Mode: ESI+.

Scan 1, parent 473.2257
217.115;100 <C9H17N2O4+>,
229.152;83 <C11H21N2O3+>,
136.074;58,
297.106;49 <C13H17N2O6+ (C7H16N2O3 lost)>,
70.065;29 <C4H8N+>,
255.096;27 <C11H15N2O5+>,
182.079;24 <C9H12NO3+>,
217.081;22 <C8H13N2O5+>,
230.154;18,
244.129;18,
201.121;17 <C9H17N2O3+>,
167.081;16,
265.117;16 <C13H17N2O4+>,
114.089;15 <C6H12NO+>
Call: Ion formula probably C20H33N4O9+. A better scan would help confirm this. (p = 0.72). Eluted at 141 s.

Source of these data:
Organism or sample type: Mus musculus
Instrument: impact
Study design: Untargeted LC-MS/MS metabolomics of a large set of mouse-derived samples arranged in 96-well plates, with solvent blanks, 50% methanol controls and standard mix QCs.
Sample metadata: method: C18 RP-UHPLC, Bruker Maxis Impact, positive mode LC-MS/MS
